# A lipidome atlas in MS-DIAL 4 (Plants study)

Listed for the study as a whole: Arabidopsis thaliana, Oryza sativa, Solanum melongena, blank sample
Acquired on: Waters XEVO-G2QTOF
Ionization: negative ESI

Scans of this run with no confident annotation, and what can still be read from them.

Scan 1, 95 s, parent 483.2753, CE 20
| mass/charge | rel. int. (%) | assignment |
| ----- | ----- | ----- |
| 152.994 | 6 |  |
| 255.234 | 100 | C16H31O2- |
| 256.241 | 12 |  |
| 483.273 | 6 | C22H44O9P- (precursor) |
A weak lead: LPG 16:0, C22H45O9P, [M-H]-.

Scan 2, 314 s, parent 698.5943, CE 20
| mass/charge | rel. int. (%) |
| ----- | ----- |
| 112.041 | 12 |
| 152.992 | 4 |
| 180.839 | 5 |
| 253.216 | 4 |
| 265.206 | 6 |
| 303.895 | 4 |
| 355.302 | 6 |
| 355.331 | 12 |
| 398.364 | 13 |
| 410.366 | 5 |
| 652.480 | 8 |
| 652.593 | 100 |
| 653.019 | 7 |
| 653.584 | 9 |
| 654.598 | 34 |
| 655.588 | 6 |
The ion is C41H80NO7-. This scan alone may not settle the call.

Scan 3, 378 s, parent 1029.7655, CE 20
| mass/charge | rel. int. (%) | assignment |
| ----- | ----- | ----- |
| 113.025 | 1 |  |
| 139.007 | 1 |  |
| 157.012 | 1 |  |
| 176.854 | 1 |  |
| 255.234 | 10 | C16H31O2- |
| 256.234 | 4 |  |
| 277.230 | 1 |  |
| 279.233 | 21 | C18H31O2- |
| 280.243 | 4 |  |
| 281.244 | 1 |  |
| 282.132 | 1 |  |
| 511.256 | 1 |  |
| 511.283 | 1 | C34H39O4- |
| 749.516 | 2 |  |
| 749.564 | 2 |  |
| 750.509 | 1 |  |
| 750.550 | 1 |  |
| 751.548 | 1 | C47H75O7- |
| 757.496 | 1 |  |
| 765.548 | 1 |  |
| 767.524 | 2 |  |
| 767.595 | 1 |  |
| 768.546 | 1 |  |
| 773.541 | 1 | C42H77O12- |
| 774.483 | 1 |  |
| 774.555 | 2 |  |
| 791.524 | 1 |  |
| 893.407 | 1 |  |
| 908.340 | 3 |  |
| 960.760 | 1 |  |
| 971.650 | 1 |  |
| 1029.763 | 100 | C61H105O12- (precursor) |
Tentative composition C61H105O12-.
Structure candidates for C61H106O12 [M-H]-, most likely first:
  CCCCCC=CCC=CCCCCCCCC(=O)OCC(COC1OC(C(=O)O)C(O)C(O)C1OC(=O)CCCCCCCCCCCCCCC)OC(=O)CCCCCCCC=CCC=CCCCCC, p=0.15
  CCCCCC=CCC=CCCCCCCCC(=O)OCC(COC1OC(C(=O)O)C(O)C(O)C1OC(=O)CCCCCCCC=CCC=CCCCCC)OC(=O)CCCCCCCCCCCCCCC, p=0.05
  CCCC=CCC=CCCCCCCCC(=O)OC(COC(=O)CCCCCCCC=CCC=CCCCCC)COC1OC(C(=O)O)C(O)C(O)C1OC(=O)CCCCCCCCCCCCCCCCC, p=0.03
  CCCC=CCC=CCCCCCCCC(=O)OC1C(OCC(COC(=O)CCCCCCCC=CCC=CCCCCC)OC(=O)CCCCCCCCCCCCCCCCC)OC(C(=O)O)C(O)C1O, p=0.03
  CCCCCC=CCC=CCCCCCCCCCC(=O)OC1C(OCC(COC(=O)CCCCCCCC=CCC=CCCCCC)OC(=O)CCCCCCCCCCCCC)OC(C(=O)O)C(O)C1O, p=0.03
  none of these, p=0.71

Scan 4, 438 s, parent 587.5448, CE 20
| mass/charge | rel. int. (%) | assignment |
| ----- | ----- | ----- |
| 543.551 | 100 | C38H71O- |
| 544.556 | 46 |  |
| 545.542 | 15 |  |
| 546.526 | 3 |  |
| 587.542 | 81 | C39H71O3- (precursor) |
Tentative composition C39H71O3-.
